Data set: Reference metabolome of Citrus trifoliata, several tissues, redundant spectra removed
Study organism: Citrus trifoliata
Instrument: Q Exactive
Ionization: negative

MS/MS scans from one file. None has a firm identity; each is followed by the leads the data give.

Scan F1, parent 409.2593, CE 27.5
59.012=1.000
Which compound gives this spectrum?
Composition C23H37O6-; not identified further.

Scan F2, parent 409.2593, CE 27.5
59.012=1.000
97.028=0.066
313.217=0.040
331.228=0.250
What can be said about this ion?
Composition C23H37O6-; not identified further.

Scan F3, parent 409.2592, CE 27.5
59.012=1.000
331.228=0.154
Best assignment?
Composition C23H37O6-; not identified further.

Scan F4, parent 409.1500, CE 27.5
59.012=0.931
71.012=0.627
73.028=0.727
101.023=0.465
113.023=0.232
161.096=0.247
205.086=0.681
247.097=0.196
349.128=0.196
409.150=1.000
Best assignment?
Mass differences fit C6H10O5 to 247.097.

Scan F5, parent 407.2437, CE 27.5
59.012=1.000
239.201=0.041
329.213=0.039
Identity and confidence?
Ion C23H35O6-, likely [M-H]- of C23H36O6; structure open.

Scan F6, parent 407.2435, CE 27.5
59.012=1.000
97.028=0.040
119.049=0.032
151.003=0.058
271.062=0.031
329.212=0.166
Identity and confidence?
Ion C23H35O6-, likely [M-H]- of C23H36O6; structure open.

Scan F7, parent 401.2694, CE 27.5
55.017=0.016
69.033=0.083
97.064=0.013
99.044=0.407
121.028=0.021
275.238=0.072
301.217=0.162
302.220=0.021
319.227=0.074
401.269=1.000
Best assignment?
Composition C25H37O4-; not identified further.

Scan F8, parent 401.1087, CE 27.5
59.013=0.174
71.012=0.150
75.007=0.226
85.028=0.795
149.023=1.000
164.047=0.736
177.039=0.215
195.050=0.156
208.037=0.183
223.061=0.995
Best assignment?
Tentative composition C17H21O11-. The call may need more than this one scan.

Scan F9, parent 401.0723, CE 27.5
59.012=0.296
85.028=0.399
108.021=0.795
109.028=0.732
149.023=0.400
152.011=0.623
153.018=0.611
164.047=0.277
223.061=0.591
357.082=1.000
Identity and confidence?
Mass differences fit CO2 to 357.082. Low-mass fragments fit 108.021 C4H2N3O-.

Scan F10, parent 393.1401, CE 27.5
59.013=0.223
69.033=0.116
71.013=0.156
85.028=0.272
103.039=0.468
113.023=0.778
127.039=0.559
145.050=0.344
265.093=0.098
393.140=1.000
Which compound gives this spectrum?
Ion C16H25O11-, likely [M-H]- of C16H26O11; structure open.

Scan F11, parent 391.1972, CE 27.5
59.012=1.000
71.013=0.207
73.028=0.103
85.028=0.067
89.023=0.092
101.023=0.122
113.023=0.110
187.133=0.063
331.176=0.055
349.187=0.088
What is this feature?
Tentative composition C18H31O9-. The call may need more than this one scan.

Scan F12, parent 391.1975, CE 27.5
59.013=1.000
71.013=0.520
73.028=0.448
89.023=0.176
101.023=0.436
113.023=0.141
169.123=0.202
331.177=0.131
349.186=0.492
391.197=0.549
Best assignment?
Tentative composition C18H31O9-. The call may need more than this one scan.

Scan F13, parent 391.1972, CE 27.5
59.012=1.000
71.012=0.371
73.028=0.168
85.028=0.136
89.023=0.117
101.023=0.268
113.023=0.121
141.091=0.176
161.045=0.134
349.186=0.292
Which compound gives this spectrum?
Tentative composition C18H31O9-. The call may need more than this one scan.

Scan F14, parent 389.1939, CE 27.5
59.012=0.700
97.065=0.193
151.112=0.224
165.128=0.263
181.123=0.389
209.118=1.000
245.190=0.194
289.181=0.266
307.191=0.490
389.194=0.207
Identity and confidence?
Unknown.

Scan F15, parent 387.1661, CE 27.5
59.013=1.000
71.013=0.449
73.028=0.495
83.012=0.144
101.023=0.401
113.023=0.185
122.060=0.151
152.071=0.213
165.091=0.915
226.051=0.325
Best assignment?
Tentative composition C18H27O9-. The call may need more than this one scan.

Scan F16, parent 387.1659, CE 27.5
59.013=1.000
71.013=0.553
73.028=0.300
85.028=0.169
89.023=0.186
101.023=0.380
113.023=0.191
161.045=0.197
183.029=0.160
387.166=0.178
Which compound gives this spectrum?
Tentative composition C18H27O9-. The call may need more than this one scan.

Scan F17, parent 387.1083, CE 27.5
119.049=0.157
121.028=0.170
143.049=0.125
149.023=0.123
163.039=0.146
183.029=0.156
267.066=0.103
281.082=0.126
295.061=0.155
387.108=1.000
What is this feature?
Ion C20H19O8-, likely [M-H]- of C20H20O8; structure open.

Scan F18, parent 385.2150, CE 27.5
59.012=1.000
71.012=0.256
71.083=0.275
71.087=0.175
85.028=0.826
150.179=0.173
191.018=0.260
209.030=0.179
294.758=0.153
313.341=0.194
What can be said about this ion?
Low-mass fragments fit 71.087 C5H11-.

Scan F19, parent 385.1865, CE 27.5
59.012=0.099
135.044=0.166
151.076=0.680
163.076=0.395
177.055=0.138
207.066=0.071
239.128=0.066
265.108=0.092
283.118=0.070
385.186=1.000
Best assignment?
Ion C19H29O8-, likely [M-H]- of C19H30O8; structure open.

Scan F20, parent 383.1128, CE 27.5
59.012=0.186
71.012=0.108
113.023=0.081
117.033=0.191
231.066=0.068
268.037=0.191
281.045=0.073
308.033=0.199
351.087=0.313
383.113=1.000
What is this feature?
Reads as metal adduct ion.

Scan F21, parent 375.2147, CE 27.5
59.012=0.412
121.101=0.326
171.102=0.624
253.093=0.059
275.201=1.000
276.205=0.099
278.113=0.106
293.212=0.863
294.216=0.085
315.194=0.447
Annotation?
Mass differences fit C2H4O2 to 315.194.

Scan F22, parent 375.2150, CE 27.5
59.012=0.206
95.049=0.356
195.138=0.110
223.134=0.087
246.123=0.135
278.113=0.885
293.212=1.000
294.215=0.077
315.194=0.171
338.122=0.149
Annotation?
Mass differences fit C2H4O2 to 315.194.

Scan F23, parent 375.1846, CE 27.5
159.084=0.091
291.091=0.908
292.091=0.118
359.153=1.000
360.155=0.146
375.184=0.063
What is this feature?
Formula candidates: C20H28N2O3P- (48% of fragment height).

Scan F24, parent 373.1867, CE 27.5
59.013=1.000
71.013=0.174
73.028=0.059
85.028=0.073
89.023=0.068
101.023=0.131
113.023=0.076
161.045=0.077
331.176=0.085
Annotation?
Tentative composition C18H29O8-. The call may need more than this one scan.

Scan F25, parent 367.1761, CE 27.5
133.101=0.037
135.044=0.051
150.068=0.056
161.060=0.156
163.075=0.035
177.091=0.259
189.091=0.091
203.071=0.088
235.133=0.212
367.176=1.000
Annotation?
Ion C19H27O7-, likely [M-H]- of C19H28O7; structure open.

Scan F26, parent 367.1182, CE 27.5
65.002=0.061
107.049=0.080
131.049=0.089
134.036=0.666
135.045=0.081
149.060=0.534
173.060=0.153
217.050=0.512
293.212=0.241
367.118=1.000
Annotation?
Composition C21H19O6-; not identified further.

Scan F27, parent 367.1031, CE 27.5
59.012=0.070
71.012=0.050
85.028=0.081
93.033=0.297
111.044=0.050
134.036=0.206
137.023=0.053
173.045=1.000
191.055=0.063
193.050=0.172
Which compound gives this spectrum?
Tentative composition C17H19O9-. The call may need more than this one scan.

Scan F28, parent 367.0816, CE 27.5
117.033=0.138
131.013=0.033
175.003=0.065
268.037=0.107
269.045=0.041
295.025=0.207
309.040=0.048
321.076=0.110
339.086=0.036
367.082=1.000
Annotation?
Tentative composition C20H15O7-.
Fragment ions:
  367.082 C20H15O7- precursor
  321.076 C19H13O5- (loss of CH2O2)
  309.040 C17H9O6- (loss of C3H6O)
  268.037 C15H8O5-•

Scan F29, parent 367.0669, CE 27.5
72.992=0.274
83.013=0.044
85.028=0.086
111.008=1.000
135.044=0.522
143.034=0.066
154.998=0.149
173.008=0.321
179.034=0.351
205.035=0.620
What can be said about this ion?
Composition C16H15O10-; not identified further.

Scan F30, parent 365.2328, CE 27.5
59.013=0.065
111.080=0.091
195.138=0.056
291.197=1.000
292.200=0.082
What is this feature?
Formula candidates: C21H33O5- (37% of fragment height).

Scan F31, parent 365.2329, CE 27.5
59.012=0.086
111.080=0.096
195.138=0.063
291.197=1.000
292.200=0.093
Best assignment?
Formula candidates: C21H33O5- (37% of fragment height).

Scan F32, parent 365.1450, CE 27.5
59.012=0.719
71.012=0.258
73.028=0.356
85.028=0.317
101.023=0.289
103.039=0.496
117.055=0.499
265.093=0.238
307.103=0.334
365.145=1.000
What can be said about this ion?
Ion C15H25O10-, likely [M-H]- of C15H26O10; structure open.

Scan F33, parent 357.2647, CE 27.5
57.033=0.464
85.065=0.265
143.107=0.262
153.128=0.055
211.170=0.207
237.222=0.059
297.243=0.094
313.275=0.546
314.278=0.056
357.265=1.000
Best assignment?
Mass differences fit CO2 to 313.275, C2H4O2 to 297.243.

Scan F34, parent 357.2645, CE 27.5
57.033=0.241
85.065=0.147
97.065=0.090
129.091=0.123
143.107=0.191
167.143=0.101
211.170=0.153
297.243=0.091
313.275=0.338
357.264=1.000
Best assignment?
Mass differences fit CO2 to 313.275, C2H4O2 to 297.243.
